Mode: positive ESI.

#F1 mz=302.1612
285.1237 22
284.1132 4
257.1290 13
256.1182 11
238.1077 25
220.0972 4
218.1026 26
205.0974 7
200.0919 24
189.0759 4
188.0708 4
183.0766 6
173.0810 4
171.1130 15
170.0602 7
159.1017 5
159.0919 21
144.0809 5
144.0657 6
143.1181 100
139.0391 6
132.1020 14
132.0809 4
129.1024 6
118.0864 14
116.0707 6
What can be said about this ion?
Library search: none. Formula candidates: C15H20N5O2+ (score 0.09, explains 56%). Low-mass fragments fit 171.1130 C8H15N2O2+, 159.1017 C8H15O3+, 159.0919 C10H11N2+, 144.0657 C6H10NO3+, 143.1181 C7H15N2O+, 139.0391 C7H7O3+, 132.1020 C6H14NO2+, 118.0864 C5H12NO2+, 116.0707 C5H10NO2+. Eluted at 2.3 min.

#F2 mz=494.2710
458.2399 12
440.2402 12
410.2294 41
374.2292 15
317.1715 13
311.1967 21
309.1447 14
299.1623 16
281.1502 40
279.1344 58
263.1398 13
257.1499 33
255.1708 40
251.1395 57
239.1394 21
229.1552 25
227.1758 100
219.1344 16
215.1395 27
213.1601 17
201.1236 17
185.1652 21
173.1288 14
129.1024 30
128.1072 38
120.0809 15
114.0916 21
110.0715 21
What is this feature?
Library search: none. No formula scored well. Precursor loses 3 H2O to 440.2402. Low-mass fragments fit 173.1288 C8H17N2O2+, 128.1072 C7H14NO+, 114.0916 C6H12NO+, 110.0715 C5H8N3+. Eluted at 2.3 min.

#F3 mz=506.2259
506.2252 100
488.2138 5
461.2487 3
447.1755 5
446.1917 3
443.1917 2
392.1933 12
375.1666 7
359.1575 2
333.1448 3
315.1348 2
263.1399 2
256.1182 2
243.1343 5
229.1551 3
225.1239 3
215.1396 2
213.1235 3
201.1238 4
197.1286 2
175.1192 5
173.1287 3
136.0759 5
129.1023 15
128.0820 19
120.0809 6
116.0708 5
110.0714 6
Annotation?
Ion C23H32N5O8+, likely [M+H]+ of C23H31N5O8; structure open. Eluted at 2.3 min.
Annotated peaks: 506.2252 C23H32N5O8+ precursor; 488.2138 C23H30N5O7+ (loss of H2O); 447.1755 C22H27N2O8+ (loss of CH5N3); 446.1917 C22H28N3O7+ (loss of CH4N2O); 443.1917 C22H27N4O6+ (loss of CH5NO2); 392.1933 C18H26N5O5+; 375.1666 C18H23N4O5+; 359.1575 C14H23N4O7+; 333.1448 C17H21N2O5+; 315.1348 C17H19N2O4+; 263.1399 C14H19N2O3+; 256.1182 C12H18NO5+; 243.1343 C11H19N2O4+; 229.1551 C11H21N2O3+; 225.1239 C11H17N2O3+; 215.1396 C10H19N2O3+; 213.1235 C10H17N2O3+; 201.1238 C9H17N2O3+; 197.1286 C10H17N2O2+; 175.1192 C6H15N4O2+; 173.1287 C8H17N2O2+; 128.0820 C5H10N3O+; 116.0708 C5H10NO2+; 110.0714 C5H8N3+

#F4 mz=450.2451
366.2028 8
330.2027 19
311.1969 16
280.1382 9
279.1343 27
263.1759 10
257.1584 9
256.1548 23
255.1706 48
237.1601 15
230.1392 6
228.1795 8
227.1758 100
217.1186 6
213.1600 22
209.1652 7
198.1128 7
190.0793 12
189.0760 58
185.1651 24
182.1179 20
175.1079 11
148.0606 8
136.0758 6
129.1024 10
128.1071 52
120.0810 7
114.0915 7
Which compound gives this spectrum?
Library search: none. No formula scored well. Low-mass fragments fit 148.0606 C5H10NO4+, 128.1071 C7H14NO+, 114.0915 C6H12NO+. Eluted at 2.3 min.

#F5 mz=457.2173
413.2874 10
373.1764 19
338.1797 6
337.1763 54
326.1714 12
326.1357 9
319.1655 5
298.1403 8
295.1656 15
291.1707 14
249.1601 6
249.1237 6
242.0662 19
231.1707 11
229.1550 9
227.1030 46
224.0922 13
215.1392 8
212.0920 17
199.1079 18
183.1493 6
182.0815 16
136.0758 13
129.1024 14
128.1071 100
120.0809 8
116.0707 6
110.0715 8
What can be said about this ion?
Ion C21H33N2O9+, likely [M+H]+ of C21H32N2O9; structure open. Eluted at 2.3 min.
Annotated peaks: 373.1764 C20H25N2O5+ (loss of CH8O4); 337.1763 C17H25N2O5+; 326.1714 C17H26O6+•; 319.1655 C17H23N2O4+; 295.1656 C15H23N2O4+; 291.1707 C16H23N2O3+; 249.1601 C14H21N2O2+; 249.1237 C13H17N2O3+; 242.0662 C10H12NO6+; 231.1707 C11H23N2O3+; 229.1550 C11H21N2O3+; 227.1030 C10H15N2O4+; 224.0922 C11H14NO4+; 215.1392 C10H19N2O3+; 212.0920 C10H14NO4+; 199.1079 C9H15N2O3+; 183.1493 C10H19N2O+; 182.0815 C9H12NO3+; 128.1071 C7H14NO+; 116.0707 C5H10NO2+

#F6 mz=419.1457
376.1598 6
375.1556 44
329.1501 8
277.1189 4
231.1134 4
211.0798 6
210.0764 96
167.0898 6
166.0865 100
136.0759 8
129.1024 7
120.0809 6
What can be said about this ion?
Tentative composition C20H23N2O8+. Eluted at 2.3 min.
Annotated peaks: 375.1556 C19H23N2O6+ (loss of CO2); 329.1501 C18H21N2O4+ (loss of C2H2O4); 277.1189 C14H17N2O4+; 231.1134 C13H15N2O2+; 210.0764 C10H12NO4+; 166.0865 C9H12NO2+

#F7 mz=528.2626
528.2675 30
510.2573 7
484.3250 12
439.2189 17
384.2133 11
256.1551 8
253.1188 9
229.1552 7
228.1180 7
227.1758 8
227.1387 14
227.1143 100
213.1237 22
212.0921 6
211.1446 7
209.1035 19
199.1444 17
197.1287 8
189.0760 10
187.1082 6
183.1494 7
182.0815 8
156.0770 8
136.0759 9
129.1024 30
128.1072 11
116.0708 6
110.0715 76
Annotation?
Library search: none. No formula scored well. Low-mass fragments fit 156.0770 C6H10N3O2+, 128.1072 C7H14NO+, 116.0708 C5H10NO2+, 110.0715 C5H8N3+. Eluted at 2.3 min.

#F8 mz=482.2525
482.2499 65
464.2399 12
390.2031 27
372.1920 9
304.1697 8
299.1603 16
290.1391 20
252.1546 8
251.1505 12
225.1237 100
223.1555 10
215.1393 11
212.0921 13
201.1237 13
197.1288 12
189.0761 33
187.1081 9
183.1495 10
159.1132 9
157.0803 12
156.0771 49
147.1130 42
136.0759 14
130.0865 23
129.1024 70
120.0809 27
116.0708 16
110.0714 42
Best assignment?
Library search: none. No formula scored well. Low-mass fragments fit 159.1132 C7H15N2O2+, 156.0771 C6H10N3O2+, 147.1130 C6H15N2O2+, 130.0865 C6H12NO2+, 116.0708 C5H10NO2+, 110.0714 C5H8N3+. Eluted at 2.4 min.

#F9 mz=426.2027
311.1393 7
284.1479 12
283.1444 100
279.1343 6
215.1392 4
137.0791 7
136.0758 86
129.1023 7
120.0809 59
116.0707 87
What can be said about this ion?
Likely Phe-Tyr-Pro, NC(Cc1ccccc1)C(=O)NC(Cc1ccc(O)cc1)C(=O)N1CCCC1C(=O)O or a close isomer (C23H27N3O5, [M+H]+). Likely class: Carboxylic acids and derivatives. Eluted at 2.4 min.
Candidates for C23H27N3O5 [M+H]+, with the chance of each: Phe-Tyr-Pro, NC(Cc1ccccc1)C(=O)NC(Cc1ccc(O)cc1)C(=O)N1CCCC1C(=O)O, p=0.74; something else, p=0.26
Annotated peaks: 311.1393 C18H19N2O3+; 283.1444 C17H19N2O2+; 279.1343 C14H19N2O4+; 215.1392 C10H19N2O3+; 116.0707 C5H10NO2+

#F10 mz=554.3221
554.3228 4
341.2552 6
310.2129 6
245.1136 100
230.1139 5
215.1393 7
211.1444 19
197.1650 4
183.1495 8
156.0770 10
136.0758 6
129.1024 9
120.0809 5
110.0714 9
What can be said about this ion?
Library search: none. Formula candidates: C31H44N3O6+ (score 0.32, explains 96%). Low-mass fragments fit 156.0770 C6H10N3O2+, 110.0714 C5H8N3+. Eluted at 2.4 min.

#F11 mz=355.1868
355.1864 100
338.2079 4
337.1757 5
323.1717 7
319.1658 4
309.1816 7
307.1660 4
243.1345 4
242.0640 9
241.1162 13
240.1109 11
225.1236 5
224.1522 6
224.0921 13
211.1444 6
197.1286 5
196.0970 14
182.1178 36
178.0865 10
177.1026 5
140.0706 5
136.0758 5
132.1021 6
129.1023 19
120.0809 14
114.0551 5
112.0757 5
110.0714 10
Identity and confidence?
Tentative composition C17H27N2O6+. May be an in-source fragment. Eluted at 2.4 min.
Annotated peaks: 355.1864 C17H27N2O6+ precursor; 337.1757 C17H25N2O5+ (loss of H2O); 319.1658 C17H23N2O4+ (loss of 2 H2O); 309.1816 C16H25N2O4+ (loss of CH2O2); 307.1660 C16H23N2O4+ (loss of CH4O2); 243.1345 C11H19N2O4+; 240.1109 C11H16N2O4+•; 225.1236 C11H17N2O3+; 224.1522 C12H20N2O2+•; 224.0921 C11H14NO4+; 211.1444 C11H19N2O2+; 197.1286 C10H17N2O2+; 196.0970 C10H14NO3+; 182.1178 C10H16NO2+; 178.0865 C10H12NO2+; 177.1026 C10H13N2O+; 140.0706 C7H10NO2+; 132.1021 C6H14NO2+; 114.0551 C5H8NO2+; 112.0757 C6H10NO+

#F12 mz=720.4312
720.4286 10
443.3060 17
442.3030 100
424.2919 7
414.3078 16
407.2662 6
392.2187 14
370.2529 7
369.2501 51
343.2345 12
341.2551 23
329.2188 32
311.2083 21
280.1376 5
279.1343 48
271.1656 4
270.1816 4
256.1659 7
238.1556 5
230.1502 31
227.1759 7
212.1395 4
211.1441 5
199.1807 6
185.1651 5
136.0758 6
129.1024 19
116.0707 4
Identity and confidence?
[M+H]+ of C35H57N7O9; a weak lead is CCC(C)C(NC(=O)C(NC(=O)C(CCCCN)NC(=O)C(N)C(C)O)C(C)C)C(=O)N1CCCC1C(=O)NC(Cc1ccc(O)cc1)C(=O)O or something close to it. Eluted at 2.4 min.
Annotated peaks: 720.4286 C35H58N7O9+ precursor; 414.3078 C20H40N5O4+; 407.2662 C21H35N4O4+; 343.2345 C16H31N4O4+; 341.2551 C17H33N4O3+; 329.2188 C15H29N4O4+; 311.2083 C15H27N4O3+; 279.1343 C14H19N2O4+; 271.1656 C13H23N2O4+; 270.1816 C13H24N3O3+; 256.1659 C12H22N3O3+; 238.1556 C12H20N3O2+; 230.1502 C10H20N3O3+; 227.1759 C12H23N2O2+; 212.1395 C10H18N3O2+; 211.1441 C11H19N2O2+; 199.1807 C11H23N2O+; 185.1651 C10H21N2O+; 116.0707 C5H10NO2+

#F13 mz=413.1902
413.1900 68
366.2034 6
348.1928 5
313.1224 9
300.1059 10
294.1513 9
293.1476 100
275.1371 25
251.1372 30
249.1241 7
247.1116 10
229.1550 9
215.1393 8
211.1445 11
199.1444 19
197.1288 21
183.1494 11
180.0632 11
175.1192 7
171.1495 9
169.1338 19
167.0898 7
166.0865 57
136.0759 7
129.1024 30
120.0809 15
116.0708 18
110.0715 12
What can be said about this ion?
Ion C17H30N2NaO8+, likely [M+Na]+ of C17H30N2O8; structure open. Eluted at 2.4 min.
Annotated peaks: 413.1900 C17H30N2NaO8+ precursor; 300.1059 C11H19NNaO7+; 293.1476 C13H22N2NaO4+; 275.1371 C13H20N2NaO3+; 251.1372 C11H20N2NaO3+; 229.1550 C11H21N2O3+; 215.1393 C10H19N2O3+; 211.1445 C11H19N2O2+; 199.1444 C10H19N2O2+; 197.1288 C10H17N2O2+; 183.1494 C10H19N2O+; 180.0632 C7H11NNaO3+; 171.1495 C9H19N2O+; 169.1338 C9H17N2O+; 166.0865 C9H12NO2+; 116.0708 C5H10NO2+

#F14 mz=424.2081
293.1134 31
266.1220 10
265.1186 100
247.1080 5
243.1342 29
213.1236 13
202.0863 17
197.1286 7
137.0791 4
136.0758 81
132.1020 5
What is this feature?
[M+H]+ of C20H29N3O7; a weak lead is Tyr-Leu-Glu, CC(C)CC(NC(=O)C(N)Cc1ccc(O)cc1)C(=O)NC(CCC(=O)O)C(=O)O or something close to it. Eluted at 2.4 min.
Annotated peaks: 293.1134 C14H17N2O5+; 265.1186 C13H17N2O4+; 247.1080 C13H15N2O3+; 243.1342 C11H19N2O4+; 213.1236 C10H17N2O3+; 202.0863 C12H12NO2+; 197.1286 C10H17N2O2+; 132.1020 C6H14NO2+

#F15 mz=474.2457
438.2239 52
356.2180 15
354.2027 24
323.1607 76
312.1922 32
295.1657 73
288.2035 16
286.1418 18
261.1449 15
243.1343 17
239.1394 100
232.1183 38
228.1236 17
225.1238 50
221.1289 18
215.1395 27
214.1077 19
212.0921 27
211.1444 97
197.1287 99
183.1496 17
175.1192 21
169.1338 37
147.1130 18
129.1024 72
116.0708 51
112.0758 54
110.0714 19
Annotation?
Ion C21H36N3O9+, likely [M+H]+ of C21H35N3O9; structure open. Eluted at 2.4 min.
Annotated peaks: 438.2239 C21H32N3O7+ (loss of 2 H2O); 356.2180 C17H30N3O5+; 354.2027 C17H28N3O5+; 323.1607 C16H23N2O5+; 312.1922 C15H26N3O4+; 295.1657 C15H23N2O4+; 286.1418 C14H22O6+•; 261.1449 C11H21N2O5+; 243.1343 C11H19N2O4+; 239.1394 C12H19N2O3+; 232.1183 C10H18NO5+; 228.1236 C11H18NO4+; 225.1238 C11H17N2O3+; 221.1289 C12H17N2O2+; 215.1395 C10H19N2O3+; 214.1077 C10H16NO4+; 212.0921 C10H14NO4+; 211.1444 C11H19N2O2+; 197.1287 C10H17N2O2+; 183.1496 C10H19N2O+; 169.1338 C9H17N2O+; 147.1130 C6H15N2O2+; 116.0708 C5H10NO2+; 112.0758 C6H10NO+; 110.0714 C5H8N3+

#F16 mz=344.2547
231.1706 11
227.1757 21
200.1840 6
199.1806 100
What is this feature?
[M+H]+ of C17H33N3O4; a weak lead is Ile-Leu-Val, CCC(C)C(N)C(=O)NC(CC(C)C)C(=O)NC(C(=O)O)C(C)C or something close to it. Eluted at 2.4 min.
Candidates for C17H33N3O4 [M+H]+, with the chance of each: Leu-Leu-Val, CC(C)CC(N)C(=O)NC(CC(C)C)C(=O)NC(C(=O)O)C(C)C, p=0.05; Ile-Ile-Val, CCC(C)C(N)C(=O)NC(C(=O)NC(C(=O)O)C(C)C)C(C)CC, p=0.05; Ile-Leu-Val, CCC(C)C(N)C(=O)NC(CC(C)C)C(=O)NC(C(=O)O)C(C)C, p=0.04; Leu-Ile-Val, CCC(C)C(NC(=O)C(N)CC(C)C)C(=O)NC(C(=O)O)C(C)C, p=0.03; something else, p=0.83
Annotated peaks: 231.1706 C11H23N2O3+; 227.1757 C12H23N2O2+; 199.1806 C11H23N2O+

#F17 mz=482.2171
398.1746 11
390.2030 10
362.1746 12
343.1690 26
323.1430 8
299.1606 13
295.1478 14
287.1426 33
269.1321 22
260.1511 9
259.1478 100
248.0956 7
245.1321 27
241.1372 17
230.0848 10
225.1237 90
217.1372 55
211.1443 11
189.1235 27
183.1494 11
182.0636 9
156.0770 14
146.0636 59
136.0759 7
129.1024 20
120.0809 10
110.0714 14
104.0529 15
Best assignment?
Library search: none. No formula scored well. Low-mass fragments fit 156.0770 C6H10N3O2+, 110.0714 C5H8N3+. Eluted at 2.4 min.

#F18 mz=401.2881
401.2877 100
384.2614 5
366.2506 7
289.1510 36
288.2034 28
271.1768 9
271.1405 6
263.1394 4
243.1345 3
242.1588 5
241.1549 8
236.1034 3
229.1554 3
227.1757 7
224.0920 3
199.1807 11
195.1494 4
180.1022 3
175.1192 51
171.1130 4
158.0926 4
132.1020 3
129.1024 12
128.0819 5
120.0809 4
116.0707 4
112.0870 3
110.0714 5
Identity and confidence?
Likely IIR, CCC(C)C(N)C(=O)NC(C(=O)NC(CCCN=C(N)N)C(=O)O)C(C)CC or a close isomer (C18H36N6O4, [M+H]+). Likely class: Polypeptides. Eluted at 2.5 min.
Annotated peaks: 401.2877 C18H37N6O4+ precursor; 384.2614 C18H34N5O4+ (loss of NH3); 366.2506 C18H32N5O3+ (loss of H2O + NH3); 288.2034 C12H26N5O3+; 271.1768 C12H23N4O3+; 271.1405 C11H19N4O4+; 243.1345 C11H19N2O4+; 241.1549 C12H21N2O3+; 229.1554 C11H21N2O3+; 227.1757 C12H23N2O2+; 199.1807 C11H23N2O+; 195.1494 C11H19N2O+; 180.1022 C10H14NO2+; 175.1192 C6H15N4O2+; 171.1130 C8H15N2O2+; 158.0926 C6H12N3O2+; 132.1020 C6H14NO2+; 128.0819 C5H10N3O+; 116.0707 C5H10NO2+; 112.0870 C5H10N3+; 110.0714 C5H8N3+

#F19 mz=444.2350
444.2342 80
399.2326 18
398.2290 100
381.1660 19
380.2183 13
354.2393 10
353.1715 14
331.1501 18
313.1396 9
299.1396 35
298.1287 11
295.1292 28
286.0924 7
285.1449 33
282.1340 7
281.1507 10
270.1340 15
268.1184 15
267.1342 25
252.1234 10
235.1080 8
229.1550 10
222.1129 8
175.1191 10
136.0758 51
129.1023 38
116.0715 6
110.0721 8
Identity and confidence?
Reads as calcium adduct ion (CaC17H39N3O6Na+). Eluted at 2.5 min.

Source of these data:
MS platform: Q Exactive
Run details: method: C18 reverse phase, positive mode, Q Exactive; extract: methanol-water (1:1); run type: medium control
Dataset: Populus trees 153 microbial isolates
